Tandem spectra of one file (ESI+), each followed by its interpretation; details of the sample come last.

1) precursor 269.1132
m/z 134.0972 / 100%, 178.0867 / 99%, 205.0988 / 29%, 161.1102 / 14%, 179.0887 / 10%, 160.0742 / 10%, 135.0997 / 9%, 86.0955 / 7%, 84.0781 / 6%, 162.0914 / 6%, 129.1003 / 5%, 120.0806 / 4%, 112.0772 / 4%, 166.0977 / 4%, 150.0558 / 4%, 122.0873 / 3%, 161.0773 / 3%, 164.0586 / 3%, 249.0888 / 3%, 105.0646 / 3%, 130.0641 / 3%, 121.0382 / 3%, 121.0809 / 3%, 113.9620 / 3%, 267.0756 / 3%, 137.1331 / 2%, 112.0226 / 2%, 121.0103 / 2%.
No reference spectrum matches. Tentative formulas, best first: C12H17N2O5+ (48% of fragment height). Low-mass fragments fit 134.0972 C9H12N+, 86.0955 C5H12N+. Observed at 144 s.

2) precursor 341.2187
m/z 220.0098 / 100%, 169.1343 / 89% "C9H17N2O+ (C7H12N2O3 lost)", 86.0965 / 75% "C5H12N+", 226.1188 / 61% "C10H16N3O3+ (C6H13NO lost)", 129.1026 / 38% "C6H13N2O+", 110.0709 / 33% "C5H8N3+", 258.1476 / 32%, 84.0800 / 31% "C5H10N+", 197.1286 / 29% "C10H17N2O2+ (C6H12N2O2 lost)", 337.1879 / 25%, 251.9862 / 24%, 116.0709 / 24% "C5H10NO2+", 275.1720 / 24% "C11H23N4O4+ (C5H6 lost)", 198.1243 / 22% "C9H16N3O2+ (C7H13NO2 lost)", 115.0869 / 20% "C5H11N2O+", 183.1476 / 19%, 120.0806 / 16% "C8H10N+", 147.1115 / 16%, 257.1595 / 14% "C11H21N4O3+ (C5H8O lost)", 241.0293 / 13%, 130.0865 / 13% "C6H12NO2+", 155.0807 / 12% "C7H11N2O2+ (C9H18N2O2 lost)", 211.1463 / 12%, 239.1510 / 12% "C11H19N4O2+ (C5H10O2 lost)", 200.1379 / 12%, 170.1391 / 11%, 221.0135 / 11%, 213.1219 / 9%.
Ion C16H29N4O4+, likely [M+H]+ of C16H28N4O4; structure open. Confidence 0.83. Observed at 139 s.

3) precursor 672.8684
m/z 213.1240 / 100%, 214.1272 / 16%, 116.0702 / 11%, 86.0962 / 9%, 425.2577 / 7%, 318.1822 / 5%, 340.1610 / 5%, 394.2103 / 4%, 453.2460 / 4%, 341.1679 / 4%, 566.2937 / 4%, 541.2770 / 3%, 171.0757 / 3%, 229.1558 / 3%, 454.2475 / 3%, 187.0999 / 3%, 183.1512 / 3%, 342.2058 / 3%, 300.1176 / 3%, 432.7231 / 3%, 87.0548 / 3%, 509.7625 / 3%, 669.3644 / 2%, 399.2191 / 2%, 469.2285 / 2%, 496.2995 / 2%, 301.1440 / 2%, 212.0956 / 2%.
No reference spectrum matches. Formula: undetermined. Low-mass fragments fit 116.0702 C5H10NO2+, 86.0962 C5H12N+. Observed at 157 s.

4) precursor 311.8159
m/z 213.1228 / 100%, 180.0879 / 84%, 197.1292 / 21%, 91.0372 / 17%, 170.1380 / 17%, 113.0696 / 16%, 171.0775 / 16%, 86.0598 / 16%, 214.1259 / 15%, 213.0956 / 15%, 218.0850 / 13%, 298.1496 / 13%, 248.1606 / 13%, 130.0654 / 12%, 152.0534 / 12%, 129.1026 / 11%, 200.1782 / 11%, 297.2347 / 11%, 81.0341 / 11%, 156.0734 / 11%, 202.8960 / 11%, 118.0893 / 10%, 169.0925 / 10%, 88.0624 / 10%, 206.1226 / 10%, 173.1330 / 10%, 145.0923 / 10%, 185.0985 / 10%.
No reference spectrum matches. Formula: undetermined. Low-mass fragments fit 86.0598 C4H8NO+, 81.0341 C5H5O+. Observed at 107 s.

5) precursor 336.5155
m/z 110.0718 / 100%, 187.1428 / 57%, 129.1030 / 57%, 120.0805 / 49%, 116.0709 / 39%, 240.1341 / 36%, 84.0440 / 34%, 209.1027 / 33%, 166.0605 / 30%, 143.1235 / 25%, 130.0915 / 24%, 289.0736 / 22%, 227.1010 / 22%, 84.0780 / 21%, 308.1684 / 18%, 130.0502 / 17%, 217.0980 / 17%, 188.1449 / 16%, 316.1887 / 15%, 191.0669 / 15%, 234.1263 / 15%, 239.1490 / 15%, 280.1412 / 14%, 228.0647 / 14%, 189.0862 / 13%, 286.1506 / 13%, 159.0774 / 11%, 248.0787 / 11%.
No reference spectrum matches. Formula: undetermined. Low-mass fragments fit 130.0502 C5H8NO3+, 129.1030 C6H13N2O+, 120.0805 C8H10N+, 116.0709 C5H10NO2+, 84.0440 C4H6NO+. Commonly read as 120.0805 (phenylalanine immonium), 84.0440 (glutamate or glutamine fragment), though other structures fit. Observed at 73 s.

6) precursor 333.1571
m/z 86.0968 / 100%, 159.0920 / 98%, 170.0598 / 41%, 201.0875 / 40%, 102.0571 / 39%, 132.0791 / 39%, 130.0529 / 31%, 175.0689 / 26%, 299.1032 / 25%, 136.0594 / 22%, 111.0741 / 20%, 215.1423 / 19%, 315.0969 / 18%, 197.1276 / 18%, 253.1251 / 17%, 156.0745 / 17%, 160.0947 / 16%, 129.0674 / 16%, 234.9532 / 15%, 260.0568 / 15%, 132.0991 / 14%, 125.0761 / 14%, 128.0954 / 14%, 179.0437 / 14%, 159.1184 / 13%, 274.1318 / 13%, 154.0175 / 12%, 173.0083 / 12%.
Tentative composition C16H21N4O4+. A better scan would help confirm this. Observed at 90 s.

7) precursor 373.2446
m/z 86.0960 / 100% "C5H12N+", 197.1286 / 48% "C10H17N2O2+ (C7H16N2O3 lost)", 196.1458 / 41%, 242.1496 / 33% "C11H20N3O3+ (C6H13NO2 lost)", 84.0440 / 31% "C4H6NO+", 132.1025 / 24% "C6H14NO2+", 216.1232 / 22% "C10H18NO4+ (C7H15N3O lost)", 120.0817 / 19% "C8H10N+", 83.0604 / 18% "C4H7N2+", 243.1362 / 17% "C14H17N3O+•", 131.1180 / 12% "C6H15N2O+", 129.0667 / 12% "C5H9N2O2+", 214.1528 / 12%, 225.1226 / 11% "C11H17N2O3+ (C6H16N2O2 lost)", 87.0986 / 9%, 215.1408 / 9%, 152.1076 / 8% "C9H14NO+", 116.0731 / 7%, 188.0700 / 7% "C11H10NO2+ (C6H23N3O3 lost)", 355.2350 / 7% "C17H31N4O4+ (H2O lost)", 102.0551 / 6% "C4H8NO2+", 101.0699 / 6% "C4H9N2O+", 112.0871 / 6% "C5H10N3+", 84.0805 / 6% "C5H10N+", 153.1097 / 5%, 233.1310 / 5%, 356.2355 / 5%, 233.1659 / 5% "C14H21N2O+ (C3H12N2O4 lost)".
Tentatively Gln-Leu-Ile, CCC(C)C(NC(=O)C(CC(C)C)NC(=O)C(N)CCC(N)=O)C(=O)O or a related isomer (C17H32N4O5, [M+H]+). Confidence 0.51. Observed at 151 s.

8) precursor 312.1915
m/z 136.0757 / 100% "C8H10NO+ (C7H16N2O3 lost)", 213.1243 / 97% "C10H17N2O3+ (C5H9NO lost)", 165.0545 / 55% "C9H9O3+ (C6H17N3O lost)", 116.0706 / 32% "C5H10NO2+ (C10H16N2O2 lost)", 182.0795 / 31%, 84.0439 / 25% "C4H6NO+", 292.1292 / 18%, 214.1279 / 16%, 247.1059 / 16%, 83.0617 / 13%, 102.0560 / 12%, 202.0877 / 10%, 166.0601 / 8%, 169.1356 / 8%, 119.0515 / 7%, 122.0707 / 6% "C6H8N3+ (C9H18O4 lost)", 84.0811 / 6% "C5H10N+", 192.0305 / 6%, 183.0885 / 5%, 101.0712 / 5% "C4H9N2O+", 130.0505 / 5% "C5H8NO3+ (C10H18N2O lost)", 197.1030 / 5%, 235.1178 / 5%, 206.1265 / 5%, 163.1224 / 5% "C10H15N2+ (C5H11NO4 lost)", 197.1283 / 5% "C10H17N2O2+ (C5H9NO2 lost)", 215.1181 / 5% "C13H15N2O+ (C2H11NO3 lost)", 88.0399 / 5% "C3H6NO2+".
Tentative composition C15H26N3O4+. Class: Carboxylic acids and derivatives. Confidence 0.61. Observed at 61 s.
Chance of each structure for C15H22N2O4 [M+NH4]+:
H-Leu-Tyr-OH, CC(C)CC(N)C(=O)NC(Cc1ccc(O)cc1)C(=O)O 0.10
something else 0.90

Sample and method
Organism or sample type: Bacteroides stercoris
Mass spectrometer: maXis
Study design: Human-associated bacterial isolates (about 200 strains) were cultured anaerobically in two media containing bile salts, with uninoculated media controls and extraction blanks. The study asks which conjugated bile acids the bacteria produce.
Run details: medium: fecal culture medium with bile salts; time: 72 h anaerobic incubation; strain: Bacteroides stercoris CC31F; material: bacterial culture; method: polar C18 reverse phase, positive ESI, maXis Q-ToF; extract: methanol
Data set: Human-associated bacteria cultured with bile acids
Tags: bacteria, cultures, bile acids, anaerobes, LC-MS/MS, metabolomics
